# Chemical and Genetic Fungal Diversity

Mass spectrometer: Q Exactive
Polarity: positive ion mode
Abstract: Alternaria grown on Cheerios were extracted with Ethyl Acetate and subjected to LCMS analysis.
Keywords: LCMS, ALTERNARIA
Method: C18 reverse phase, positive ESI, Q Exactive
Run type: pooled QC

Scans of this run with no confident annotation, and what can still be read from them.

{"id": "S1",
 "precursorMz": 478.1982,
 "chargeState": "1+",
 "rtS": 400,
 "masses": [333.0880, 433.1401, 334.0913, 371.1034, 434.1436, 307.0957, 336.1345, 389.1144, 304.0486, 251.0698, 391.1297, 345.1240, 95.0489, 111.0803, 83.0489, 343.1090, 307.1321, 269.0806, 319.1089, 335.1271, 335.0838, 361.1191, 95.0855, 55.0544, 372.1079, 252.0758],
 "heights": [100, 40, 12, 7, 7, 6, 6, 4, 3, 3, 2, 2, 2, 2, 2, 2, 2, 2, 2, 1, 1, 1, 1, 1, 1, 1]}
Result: Neutral losses: C2H7N to 433.1401. Ranked ion formulas (unconfirmed): C24H33NO7P+ 0.72. Top candidate: [M+H]+ of C24H32NO7P. Assuming C24H33NO7P+: fragment formulas: 433.1401 C22H26O7P+, 389.1144 C20H22O6P+, 336.1345 C17H23NO4P+, 333.0880 C17H18O5P+.

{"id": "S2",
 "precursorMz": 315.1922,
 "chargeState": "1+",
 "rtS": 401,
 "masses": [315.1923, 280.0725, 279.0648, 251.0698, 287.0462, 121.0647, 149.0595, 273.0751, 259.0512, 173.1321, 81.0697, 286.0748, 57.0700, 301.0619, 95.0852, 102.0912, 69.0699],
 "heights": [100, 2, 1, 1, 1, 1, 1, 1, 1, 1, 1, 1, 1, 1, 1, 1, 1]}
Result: Best ion formula, uncertain: C18H28NaO3+. This scan alone may not settle the call.

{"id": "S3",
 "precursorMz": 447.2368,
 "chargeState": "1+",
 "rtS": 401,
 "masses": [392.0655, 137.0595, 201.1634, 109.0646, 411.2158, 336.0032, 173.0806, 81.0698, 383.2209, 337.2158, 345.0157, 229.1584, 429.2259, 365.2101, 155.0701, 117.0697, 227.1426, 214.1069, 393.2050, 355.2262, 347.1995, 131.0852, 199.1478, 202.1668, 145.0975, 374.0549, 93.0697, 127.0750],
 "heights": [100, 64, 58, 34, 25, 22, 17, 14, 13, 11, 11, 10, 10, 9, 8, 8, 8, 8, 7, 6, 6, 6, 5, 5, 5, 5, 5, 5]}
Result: Ion formula C25H35O7+; adduct and structure open.
Annotated peaks: m/z 81.0698 C6H9+ | m/z 93.0697 C7H9+ | m/z 109.0646 C7H9O+ | m/z 117.0697 C9H9+ | m/z 127.0750 C7H11O2+ | m/z 131.0852 C10H11+ | m/z 137.0595 C8H9O2+ | m/z 155.0701 C8H11O3+ | m/z 173.0806 C8H13O4+ | m/z 199.1478 C15H19+ | m/z 201.1634 C15H21+ | m/z 227.1426 C16H19O+ | m/z 229.1584 C16H21O+ | m/z 337.2158 C23H29O2+ | m/z 347.1995 C24H27O2+ | m/z 355.2262 C23H31O3+ (loss of C2H4O4) | m/z 365.2101 C24H29O3+ (loss of CH6O4) | m/z 383.2209 C24H31O4+ (loss of CH2O2 + H2O) | m/z 393.2050 C25H29O4+ (loss of 3 H2O) | m/z 411.2158 C25H31O5+ (loss of 2 H2O) | m/z 429.2259 C25H33O6+ (loss of H2O)

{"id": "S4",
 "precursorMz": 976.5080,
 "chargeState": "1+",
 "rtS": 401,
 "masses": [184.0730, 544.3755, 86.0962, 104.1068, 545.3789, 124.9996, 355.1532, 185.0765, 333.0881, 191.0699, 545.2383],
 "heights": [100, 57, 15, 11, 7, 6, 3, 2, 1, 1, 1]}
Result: Low-mass fragments fit 104.1068 C5H14NO+, 86.0962 C5H12N+.

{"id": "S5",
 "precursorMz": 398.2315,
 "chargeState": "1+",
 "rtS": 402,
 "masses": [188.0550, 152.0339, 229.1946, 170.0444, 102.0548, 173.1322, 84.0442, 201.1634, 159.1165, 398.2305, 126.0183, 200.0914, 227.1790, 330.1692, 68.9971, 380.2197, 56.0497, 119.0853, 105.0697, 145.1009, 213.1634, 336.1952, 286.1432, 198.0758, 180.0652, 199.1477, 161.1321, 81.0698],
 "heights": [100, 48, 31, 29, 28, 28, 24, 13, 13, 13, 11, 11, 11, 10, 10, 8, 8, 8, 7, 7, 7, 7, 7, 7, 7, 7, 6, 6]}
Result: Ion C24H32NO4+, likely [M+H]+ of C24H31NO4; structure open. Class: Pyrrolines.
Annotated peaks: m/z 56.0497 C3H6N+ | m/z 68.9971 C3HO2+ | m/z 81.0698 C6H9+ | m/z 84.0442 C4H6NO+ | m/z 102.0548 C4H8NO2+ | m/z 105.0697 C8H9+ | m/z 119.0853 C9H11+ | m/z 126.0183 C5H4NO3+ | m/z 145.1009 C11H13+ | m/z 152.0339 C7H6NO3+ | m/z 159.1165 C12H15+ | m/z 161.1321 C12H17+ | m/z 170.0444 C7H8NO4+ | m/z 173.1322 C13H17+ | m/z 180.0652 C9H10NO3+ | m/z 198.0758 C9H12NO4+ | m/z 199.1477 C15H19+ | m/z 200.0914 C9H14NO4+ | m/z 201.1634 C15H21+ | m/z 213.1634 C16H21+ | m/z 227.1790 C17H23+ | m/z 229.1946 C17H25+ | m/z 286.1432 C17H20NO3+ | m/z 330.1692 C19H24NO4+ (loss of C5H8) | m/z 336.1952 C22H26NO2+ (loss of C2H6O2) | m/z 380.2197 C24H30NO3+ (loss of H2O) | m/z 398.2305 C24H32NO4+ precursor
Possible structures for C24H31NO4 [M+H]+ (probability): Altercrasin E, CC=CC1C=C2C=CC3CC(C)CCC3C2(C)C(=O)C12C(=O)NC(C(C)O)C2=O, p=15% | CC=CC=CC1C=CC2CC(C)C=CC2C1(C)C(O)=C1C(=O)NC(C(C)O)C1=O (in silico), p=10% | not listed, p=75%

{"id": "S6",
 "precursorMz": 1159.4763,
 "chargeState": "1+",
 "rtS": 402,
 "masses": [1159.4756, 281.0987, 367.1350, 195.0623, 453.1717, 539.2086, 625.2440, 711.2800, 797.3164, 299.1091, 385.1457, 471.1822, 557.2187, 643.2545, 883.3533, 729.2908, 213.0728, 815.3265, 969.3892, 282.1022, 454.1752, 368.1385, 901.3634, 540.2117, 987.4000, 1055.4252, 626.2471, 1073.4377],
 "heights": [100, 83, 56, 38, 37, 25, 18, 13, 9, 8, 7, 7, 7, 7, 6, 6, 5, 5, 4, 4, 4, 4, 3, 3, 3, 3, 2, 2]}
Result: Ion C52H80NaO27+, likely [M+Na]+ of C52H80O27; structure open.
Annotated peaks: m/z 195.0623 C8H12NaO4+ | m/z 213.0728 C8H14NaO5+ | m/z 281.0987 C12H18NaO6+ | m/z 299.1091 C12H20NaO7+ | m/z 367.1350 C16H24NaO8+ | m/z 385.1457 C16H26NaO9+ | m/z 453.1717 C20H30NaO10+ | m/z 471.1822 C20H32NaO11+ | m/z 643.2545 C28H44NaO15+ | m/z 711.2800 C32H48NaO16+ | m/z 729.2908 C32H50NaO17+ | m/z 797.3164 C36H54NaO18+ | m/z 815.3265 C36H56NaO19+ | m/z 883.3533 C40H60NaO20+ | m/z 901.3634 C40H62NaO21+ | m/z 969.3892 C44H66NaO22+ | m/z 1159.4756 C52H80NaO27+ precursor
Possible structures for C52H80O27 [M+Na]+ (probability): CC(O)CC(=O)OC(C)CC(=O)OC(C)CC(=O)OC(C)CC(=O)OC(C)CC(=O)OC(C)CC(=O)OC(C)CC(=O)OC(C)CC(=O)OC(C)CC(=O)OC(C)CC(=O)OC(C)CC(=O)OC(C)CC(=O)OC(C)CC(=O)O (in silico), p=18% | not listed, p=82%

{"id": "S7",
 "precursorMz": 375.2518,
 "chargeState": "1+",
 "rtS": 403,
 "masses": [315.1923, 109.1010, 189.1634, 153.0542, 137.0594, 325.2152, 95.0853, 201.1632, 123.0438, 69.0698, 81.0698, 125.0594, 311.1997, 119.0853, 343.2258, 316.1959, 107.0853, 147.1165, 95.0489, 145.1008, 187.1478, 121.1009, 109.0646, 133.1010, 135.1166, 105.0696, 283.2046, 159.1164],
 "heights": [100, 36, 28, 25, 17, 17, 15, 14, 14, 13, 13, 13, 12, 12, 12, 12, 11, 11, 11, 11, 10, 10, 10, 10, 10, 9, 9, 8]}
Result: Ion C23H35O4+, likely [M+H]+ of C23H34O4; structure open. Class: Prenol lipids.
Annotated peaks: m/z 69.0698 C5H9+ | m/z 81.0698 C6H9+ | m/z 95.0489 C6H7O+ | m/z 95.0853 C7H11+ | m/z 105.0696 C8H9+ | m/z 107.0853 C8H11+ | m/z 109.0646 C7H9O+ | m/z 109.1010 C8H13+ | m/z 119.0853 C9H11+ | m/z 121.1009 C9H13+ | m/z 123.0438 C7H7O2+ | m/z 125.0594 C7H9O2+ | m/z 133.1010 C10H13+ | m/z 135.1166 C10H15+ | m/z 137.0594 C8H9O2+ | m/z 145.1008 C11H13+ | m/z 147.1165 C11H15+ | m/z 153.0542 C8H9O3+ | m/z 159.1164 C12H15+ | m/z 187.1478 C14H19+ | m/z 189.1634 C14H21+ | m/z 201.1632 C15H21+ | m/z 283.2046 C20H27O+ (loss of C3H8O3) | m/z 311.1997 C21H27O2+ (loss of C2H8O2) | m/z 325.2152 C22H29O2+ (loss of CH6O2) | m/z 343.2258 C22H31O3+ (loss of CH4O)

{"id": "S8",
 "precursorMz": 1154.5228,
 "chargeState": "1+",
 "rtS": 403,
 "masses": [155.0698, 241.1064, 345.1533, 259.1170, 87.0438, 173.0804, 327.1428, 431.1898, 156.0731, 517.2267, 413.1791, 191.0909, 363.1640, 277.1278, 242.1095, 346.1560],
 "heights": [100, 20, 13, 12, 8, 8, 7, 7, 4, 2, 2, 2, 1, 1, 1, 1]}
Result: Ion C52H84NO27+, likely [M+NH4]+ of C52H80O27; structure open.
Annotated peaks: m/z 87.0438 C4H7O2+ | m/z 155.0698 C8H11O3+ | m/z 173.0804 C8H13O4+ | m/z 241.1064 C12H17O5+ | m/z 259.1170 C12H19O6+ | m/z 327.1428 C16H23O7+ | m/z 345.1533 C16H25O8+ | m/z 431.1898 C20H31O10+
Possible structures for C52H80O27 [M+NH4]+ (probability): CC(O)CC(=O)OC(C)CC(=O)OC(C)CC(=O)OC(C)CC(=O)OC(C)CC(=O)OC(C)CC(=O)OC(C)CC(=O)OC(C)CC(=O)OC(C)CC(=O)OC(C)CC(=O)OC(C)CC(=O)OC(C)CC(=O)OC(C)CC(=O)O (in silico), p=19% | not listed, p=81%

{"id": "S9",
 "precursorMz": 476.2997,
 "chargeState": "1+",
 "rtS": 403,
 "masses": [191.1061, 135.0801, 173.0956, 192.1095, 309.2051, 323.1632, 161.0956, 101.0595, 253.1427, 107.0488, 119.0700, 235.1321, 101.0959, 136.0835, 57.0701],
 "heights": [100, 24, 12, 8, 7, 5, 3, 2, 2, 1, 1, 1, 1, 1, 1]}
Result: [M+NH4]+ of C27H38O6, probably CCCCOCCOCC(O)COc1ccc(C(C)(C)c2ccc(OCC3CO3)cc2)cc1.
Annotated peaks: m/z 135.0801 C9H11O+ | m/z 173.0956 C12H13O+ | m/z 191.1061 C12H15O2+ (piece *C(C)(C)c1ccc(OCC2CO2)cc1) | m/z 309.2051 C18H29O4+ (piece *C(C)(C)c1ccc(OCC(O)COCCOCCCC)cc1)
Possible structures for C27H38O6 [M+NH4]+ (probability): CCCCOCCOCC(O)COc1ccc(C(C)(C)c2ccc(OCC3CO3)cc2)cc1, p=78% | not listed, p=22%

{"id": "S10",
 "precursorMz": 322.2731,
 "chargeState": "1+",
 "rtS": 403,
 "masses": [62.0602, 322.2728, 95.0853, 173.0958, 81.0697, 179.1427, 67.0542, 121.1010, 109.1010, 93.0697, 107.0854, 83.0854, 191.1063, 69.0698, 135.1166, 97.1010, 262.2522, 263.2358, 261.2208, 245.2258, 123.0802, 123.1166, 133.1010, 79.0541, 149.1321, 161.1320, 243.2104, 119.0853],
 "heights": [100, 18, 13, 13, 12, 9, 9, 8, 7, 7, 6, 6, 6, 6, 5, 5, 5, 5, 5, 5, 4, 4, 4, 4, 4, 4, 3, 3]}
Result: A weak lead: NAE 18:3, C20H35NO2, [M+H]+.
Annotated peaks: m/z 62.0602 C2H8NO+ | m/z 67.0542 C5H7+ | m/z 69.0698 C5H9+ | m/z 81.0697 C6H9+ | m/z 83.0854 C6H11+ | m/z 93.0697 C7H9+ | m/z 95.0853 C7H11+ | m/z 97.1010 C7H13+ | m/z 107.0854 C8H11+ | m/z 109.1010 C8H13+ | m/z 121.1010 C9H13+ | m/z 123.0802 C8H11O+ | m/z 123.1166 C9H15+ | m/z 135.1166 C10H15+ | m/z 173.0958 C12H13O+ | m/z 179.1427 C12H19O+ | m/z 245.2258 C18H29+ (loss of C2H7NO2) | m/z 261.2208 C18H29O+ (loss of C2H7NO) | m/z 262.2522 C18H32N+ (loss of C2H4O2) | m/z 263.2358 C18H31O+ (loss of C2H5NO) | m/z 322.2728 C20H36NO2+ precursor

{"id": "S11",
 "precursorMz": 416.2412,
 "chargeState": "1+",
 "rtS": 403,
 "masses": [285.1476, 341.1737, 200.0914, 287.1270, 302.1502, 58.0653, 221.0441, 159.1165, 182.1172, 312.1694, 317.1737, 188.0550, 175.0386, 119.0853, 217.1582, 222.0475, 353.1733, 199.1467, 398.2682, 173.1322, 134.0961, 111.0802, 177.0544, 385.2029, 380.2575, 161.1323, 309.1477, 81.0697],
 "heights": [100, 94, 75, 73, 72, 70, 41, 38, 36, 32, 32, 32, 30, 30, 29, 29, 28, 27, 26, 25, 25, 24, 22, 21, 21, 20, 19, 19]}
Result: Ion C24H34NO5+, likely [M+H]+ of C24H33NO5; structure open. This scan alone may not settle the call.
Annotated peaks: m/z 58.0653 C3H8N+ | m/z 81.0697 C6H9+ | m/z 111.0802 C7H11O+ | m/z 119.0853 C9H11+ | m/z 134.0961 C9H12N+ | m/z 159.1165 C12H15+ | m/z 161.1323 C12H17+ | m/z 173.1322 C13H17+ | m/z 175.0386 C10H7O3+ | m/z 177.0544 C10H9O3+ | m/z 182.1172 C10H16NO2+ | m/z 188.0550 C7H10NO5+ | m/z 199.1467 C15H19+ | m/z 200.0914 C9H14NO4+ | m/z 217.1582 C15H21O+ | m/z 221.0441 C11H9O5+ | m/z 285.1476 C18H21O3+ | m/z 287.1270 C17H19O4+ | m/z 302.1502 C18H22O4+• | m/z 317.1737 C19H25O4+ (loss of C5H9NO) | m/z 341.1737 C21H25O4+ (loss of C3H9NO) | m/z 353.1733 C22H25O4+ (loss of C2H9NO)

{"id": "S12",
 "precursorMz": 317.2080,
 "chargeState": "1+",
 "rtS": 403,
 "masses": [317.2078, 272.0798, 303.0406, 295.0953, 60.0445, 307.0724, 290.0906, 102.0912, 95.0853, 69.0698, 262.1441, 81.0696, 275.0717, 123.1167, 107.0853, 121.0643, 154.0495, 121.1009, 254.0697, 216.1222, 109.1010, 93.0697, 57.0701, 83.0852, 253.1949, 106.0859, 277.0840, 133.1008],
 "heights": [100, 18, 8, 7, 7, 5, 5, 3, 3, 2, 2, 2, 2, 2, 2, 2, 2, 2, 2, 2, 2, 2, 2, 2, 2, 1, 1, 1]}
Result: Best ion formula, uncertain: C18H30NaO3+.

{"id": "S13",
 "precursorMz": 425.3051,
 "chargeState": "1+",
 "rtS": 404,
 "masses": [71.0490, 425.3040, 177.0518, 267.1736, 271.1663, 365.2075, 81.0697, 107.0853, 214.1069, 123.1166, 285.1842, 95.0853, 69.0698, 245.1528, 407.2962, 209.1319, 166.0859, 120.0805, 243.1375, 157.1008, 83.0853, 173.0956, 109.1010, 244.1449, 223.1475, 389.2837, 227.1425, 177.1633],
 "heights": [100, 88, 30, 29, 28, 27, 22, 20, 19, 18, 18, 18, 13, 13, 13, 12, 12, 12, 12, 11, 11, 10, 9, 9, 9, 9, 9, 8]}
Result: Low-mass fragments fit 157.1008 C12H13+, 123.1166 C9H15+, 120.0805 C8H10N+, 109.1010 C8H13+, 107.0853 C8H11+, 95.0853 C7H11+, 83.0853 C6H11+, 81.0697 C6H9+, 71.0490 C4H7O+, 69.0698 C5H9+.

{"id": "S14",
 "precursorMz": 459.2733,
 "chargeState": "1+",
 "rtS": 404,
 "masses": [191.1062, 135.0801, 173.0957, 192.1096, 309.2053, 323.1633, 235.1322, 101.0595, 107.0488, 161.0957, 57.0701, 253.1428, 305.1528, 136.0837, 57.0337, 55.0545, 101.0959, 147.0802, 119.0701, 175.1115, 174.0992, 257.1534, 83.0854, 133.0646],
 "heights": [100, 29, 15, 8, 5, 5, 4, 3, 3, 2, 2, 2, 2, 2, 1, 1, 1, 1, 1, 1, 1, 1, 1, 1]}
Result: [M+H]+ of C27H38O6, probably CCCCOCCOCC(O)COc1ccc(C(C)(C)c2ccc(OCC3CO3)cc2)cc1. Class: Benzene and substituted derivatives.
Annotated peaks: m/z 135.0801 C9H11O+ | m/z 173.0957 C12H13O+ | m/z 191.1062 C12H15O2+ (piece *C(C)(C)c1ccc(OCC2CO2)cc1) | m/z 309.2053 C18H29O4+ (piece *C(C)(C)c1ccc(OCC(O)COCCOCCCC)cc1)
Possible structures for C27H38O6 [M+H]+ (probability): CCCCOCCOCC(O)COc1ccc(C(C)(C)c2ccc(OCC3CO3)cc2)cc1, p=71% | not listed, p=29%

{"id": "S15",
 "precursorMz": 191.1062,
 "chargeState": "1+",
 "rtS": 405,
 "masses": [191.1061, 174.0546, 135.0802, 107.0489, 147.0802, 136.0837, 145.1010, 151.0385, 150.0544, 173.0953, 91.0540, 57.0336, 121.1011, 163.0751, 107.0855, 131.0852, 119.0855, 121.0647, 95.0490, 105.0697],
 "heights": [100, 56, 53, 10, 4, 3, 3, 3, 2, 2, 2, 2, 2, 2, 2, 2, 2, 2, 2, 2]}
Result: Ion formula C12H15O2+; adduct and structure open.
Annotated peaks: m/z 107.0489 C7H7O+ (loss of C5H8O) | m/z 135.0802 C9H11O+ (loss of C3H4O) | m/z 145.1010 C11H13+ (loss of CH2O2) | m/z 147.0802 C10H11O+ (loss of C2H4O) | m/z 191.1061 C12H15O2+ precursor

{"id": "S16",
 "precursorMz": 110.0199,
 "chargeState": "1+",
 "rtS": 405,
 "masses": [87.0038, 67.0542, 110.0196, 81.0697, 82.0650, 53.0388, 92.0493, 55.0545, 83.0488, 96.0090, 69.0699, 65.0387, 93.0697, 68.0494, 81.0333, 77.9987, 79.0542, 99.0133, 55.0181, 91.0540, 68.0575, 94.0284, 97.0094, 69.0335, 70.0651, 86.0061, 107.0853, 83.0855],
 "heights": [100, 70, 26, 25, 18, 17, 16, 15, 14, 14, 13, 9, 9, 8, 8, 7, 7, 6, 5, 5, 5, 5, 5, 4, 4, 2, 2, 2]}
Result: Low-mass fragments fit 65.0387 C5H5+, 55.0181 C3H3O+.

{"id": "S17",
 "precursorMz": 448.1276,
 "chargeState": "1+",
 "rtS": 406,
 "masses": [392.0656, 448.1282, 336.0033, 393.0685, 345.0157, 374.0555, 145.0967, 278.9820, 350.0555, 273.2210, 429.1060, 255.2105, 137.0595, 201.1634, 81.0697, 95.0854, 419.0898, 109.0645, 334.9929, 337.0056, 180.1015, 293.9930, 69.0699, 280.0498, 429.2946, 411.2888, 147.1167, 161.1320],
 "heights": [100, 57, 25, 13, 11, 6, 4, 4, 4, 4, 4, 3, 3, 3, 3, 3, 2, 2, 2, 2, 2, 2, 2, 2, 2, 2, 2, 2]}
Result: Likely metal adduct ion.

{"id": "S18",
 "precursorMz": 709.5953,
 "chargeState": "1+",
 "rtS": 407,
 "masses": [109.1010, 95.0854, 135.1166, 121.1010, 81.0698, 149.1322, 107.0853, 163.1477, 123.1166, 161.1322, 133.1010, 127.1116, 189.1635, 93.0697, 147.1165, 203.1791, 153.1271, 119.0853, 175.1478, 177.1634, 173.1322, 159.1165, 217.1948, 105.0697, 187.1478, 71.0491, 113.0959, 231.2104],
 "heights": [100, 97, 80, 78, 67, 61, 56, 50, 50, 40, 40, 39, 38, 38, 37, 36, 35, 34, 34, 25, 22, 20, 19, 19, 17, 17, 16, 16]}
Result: Ranked ion formulas (unconfirmed): C43H81O7+ 0.85. Top candidate: [M+H]+ of C43H80O7. Assuming C43H81O7+: main product ions: 231.2104 C17H27+, 217.1948 C16H25+, 203.1791 C15H23+, 189.1635 C14H21+, 187.1478 C14H19+, 177.1634 C13H21+, 175.1478 C13H19+, 173.1322 C13H17+, 163.1477 C12H19+, 161.1322 C12H17+, 159.1165 C12H15+, 153.1271 C10H17O+, 149.1322 C11H17+, 147.1165 C11H15+, 135.1166 C10H15+, 133.1010 C10H13+, 127.1116 C8H15O+, 123.1166 C9H15+, 121.1010 C9H13+, 119.0853 C9H11+, 113.0959 C7H13O+, 109.1010 C8H13+, 107.0853 C8H11+, 105.0697 C8H9+, 95.0854 C7H11+, 93.0697 C7H9+, 81.0698 C6H9+, 71.0491 C4H7O+.

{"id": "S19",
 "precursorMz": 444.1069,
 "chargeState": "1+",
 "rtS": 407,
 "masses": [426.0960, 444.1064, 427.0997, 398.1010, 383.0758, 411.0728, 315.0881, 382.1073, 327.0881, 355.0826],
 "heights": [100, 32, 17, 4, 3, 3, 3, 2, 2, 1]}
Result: Ion C25H18NO7+, likely [M+H]+ of C25H17NO7; structure open.
Annotated peaks: m/z 398.1010 C24H16NO5+ (loss of CH2O2) | m/z 426.0960 C25H16NO6+ (loss of H2O) | m/z 444.1064 C25H18NO7+ precursor
Possible structures for C25H17NO7 [M+H]+ (probability): COc1ccc2c3c(n(-c4ccc(O)c(C(=O)O)c4)c(=O)c2c1OC)-c1ccccc1C3=O, p=35% | not listed, p=65%
